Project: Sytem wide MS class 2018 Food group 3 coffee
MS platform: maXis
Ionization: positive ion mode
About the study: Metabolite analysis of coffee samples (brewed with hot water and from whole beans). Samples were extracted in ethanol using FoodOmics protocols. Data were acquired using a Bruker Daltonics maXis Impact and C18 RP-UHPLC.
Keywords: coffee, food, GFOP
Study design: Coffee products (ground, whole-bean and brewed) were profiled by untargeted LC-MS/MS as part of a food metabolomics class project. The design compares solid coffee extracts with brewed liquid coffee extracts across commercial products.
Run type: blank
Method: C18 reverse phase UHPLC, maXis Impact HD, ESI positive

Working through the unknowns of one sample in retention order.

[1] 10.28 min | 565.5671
Tall, over 50%:
282.280 [C18H36NO+] 310.311 [C20H40NO+]
Medium, 10 to 50%:
281.295 [C18H37N2+] 283.283 299.305 [C18H39N2O+] 309.328 311.315 327.337 [C20H43N2O+] 565.565 [precursor]
Short, up to 10%:
158.963 184.889 226.952 284.815 295.897 300.308 312.308 328.341
Annotation?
Tentatively N-[2-(hexadecanoylamino)ethyl]octadecanamide, CCCCCCCCCCCCCCCCCC(=O)NCCNC(=O)CCCCCCCCCCCCCCC or a related isomer (C36H72N2O2, [M+H]+). Likely class: Fatty Acyls. Confidence 0.54.
Possible structures for C36H72N2O2 [M+H]+ (probability): N-[2-(hexadecanoylamino)ethyl]octadecanamide, CCCCCCCCCCCCCCCCCC(=O)NCCNC(=O)CCCCCCCCCCCCCCC, p=0.54; not listed, p=0.46

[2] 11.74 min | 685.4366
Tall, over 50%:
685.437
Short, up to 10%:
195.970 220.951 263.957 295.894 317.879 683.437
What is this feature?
Composition C42H63NaO4P+; not identified further. Another ion of the same compound would help confirm this.

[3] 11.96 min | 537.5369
Tall, over 50%:
282.280 [C18H36NO+]
Medium, 10 to 50%:
281.297 283.284 299.305 [C18H39N2O+]
Short, up to 10%:
284.287 300.310 537.536 [precursor]
What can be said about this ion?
Tentatively N-[2-(hexadecanoylamino)ethyl]hexadecanamide, CCCCCCCCCCCCCCCC(=O)NCCNC(=O)CCCCCCCCCCCCCCC or a related isomer (C34H68N2O2, [M+H]+). Likely class: Fatty Acyls. Confidence 0.68.
Possible structures for C34H68N2O2 [M+H]+ (probability): N-[2-(hexadecanoylamino)ethyl]hexadecanamide, CCCCCCCCCCCCCCCC(=O)NCCNC(=O)CCCCCCCCCCCCCCC, p=0.68; not listed, p=0.32
